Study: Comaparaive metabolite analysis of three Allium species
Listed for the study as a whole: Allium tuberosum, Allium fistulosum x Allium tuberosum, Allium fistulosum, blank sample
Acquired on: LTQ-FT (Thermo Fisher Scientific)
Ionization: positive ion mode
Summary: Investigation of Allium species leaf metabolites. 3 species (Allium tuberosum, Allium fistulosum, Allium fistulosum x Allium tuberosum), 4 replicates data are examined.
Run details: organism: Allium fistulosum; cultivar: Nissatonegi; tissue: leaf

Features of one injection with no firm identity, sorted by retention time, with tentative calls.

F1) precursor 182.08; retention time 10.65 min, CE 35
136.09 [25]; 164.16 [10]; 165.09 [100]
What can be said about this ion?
The ion is C9H12NO3+. A better scan would help confirm this.

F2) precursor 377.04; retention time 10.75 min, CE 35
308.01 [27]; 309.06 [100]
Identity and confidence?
Likely inorganic or metal-containing ion. A better scan would help confirm this.

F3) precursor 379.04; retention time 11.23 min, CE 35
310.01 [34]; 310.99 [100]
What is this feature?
Likely inorganic or metal-containing ion. A better scan would help confirm this.

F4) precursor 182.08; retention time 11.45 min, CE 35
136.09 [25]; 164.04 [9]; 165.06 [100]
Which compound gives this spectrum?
Ion formula probably C9H12NO3+. A better scan would help confirm this.

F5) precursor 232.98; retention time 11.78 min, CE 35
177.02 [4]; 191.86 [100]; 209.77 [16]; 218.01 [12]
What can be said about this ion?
Likely inorganic or metal-containing ion.

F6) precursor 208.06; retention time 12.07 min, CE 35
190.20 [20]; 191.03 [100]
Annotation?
Ion formula probably C10H11ClN3+. A better scan would help confirm this.

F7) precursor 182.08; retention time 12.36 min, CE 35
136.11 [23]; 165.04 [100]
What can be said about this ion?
The ion is C9H12NO3+.

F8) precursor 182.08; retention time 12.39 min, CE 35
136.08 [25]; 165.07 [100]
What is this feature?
The ion is C9H12NO3+. A better scan would help confirm this.

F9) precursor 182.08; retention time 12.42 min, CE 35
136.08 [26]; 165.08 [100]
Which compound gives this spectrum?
The ion is C9H12NO3+. A better scan would help confirm this.

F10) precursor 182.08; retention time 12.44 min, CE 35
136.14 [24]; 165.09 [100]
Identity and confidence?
The ion is C9H12NO3+. A better scan would help confirm this.

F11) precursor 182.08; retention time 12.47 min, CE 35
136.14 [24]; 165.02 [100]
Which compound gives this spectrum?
The ion is C9H12NO3+. A better scan would help confirm this.

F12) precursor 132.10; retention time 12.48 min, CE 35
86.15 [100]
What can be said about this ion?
Ion formula probably C6H14NO2+. A better scan would help confirm this.

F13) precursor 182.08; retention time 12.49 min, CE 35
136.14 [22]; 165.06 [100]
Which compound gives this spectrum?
The ion is C9H12NO3+. A better scan would help confirm this.

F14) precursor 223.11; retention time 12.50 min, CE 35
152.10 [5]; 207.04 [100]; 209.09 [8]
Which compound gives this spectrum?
Likely siloxane background ion. A better scan would help confirm this.

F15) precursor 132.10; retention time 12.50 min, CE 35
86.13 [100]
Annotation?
Ion formula probably C6H14NO2+.

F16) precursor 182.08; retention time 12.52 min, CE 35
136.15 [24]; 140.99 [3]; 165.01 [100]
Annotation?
Ion formula probably C9H12NO3+. A better scan would help confirm this.

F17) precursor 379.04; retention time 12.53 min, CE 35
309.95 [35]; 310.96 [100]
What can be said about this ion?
Likely inorganic or metal-containing ion. A better scan would help confirm this.

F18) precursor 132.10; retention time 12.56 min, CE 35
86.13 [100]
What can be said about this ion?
Ion formula probably C6H14NO2+. A better scan would help confirm this.

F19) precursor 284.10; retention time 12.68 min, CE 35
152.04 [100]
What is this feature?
Ion formula probably C10H14N5O5+. A better scan would help confirm this.
Ranked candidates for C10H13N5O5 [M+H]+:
0.20 Guanosine, Nc1nc2c(ncn2C2OC(CO)C(O)C2O)c(=O)[nH]1
0.80 not listed

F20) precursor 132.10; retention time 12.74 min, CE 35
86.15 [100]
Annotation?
Ion formula probably C6H14NO2+. A better scan would help confirm this. The spectrum may be mixed.

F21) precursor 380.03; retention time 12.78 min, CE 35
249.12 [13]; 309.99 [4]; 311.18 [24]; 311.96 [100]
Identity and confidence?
Likely inorganic or metal-containing ion. The spectrum may be mixed.

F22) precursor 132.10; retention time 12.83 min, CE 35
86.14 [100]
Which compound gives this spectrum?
Ion formula probably C6H14NO2+. A better scan would help confirm this.
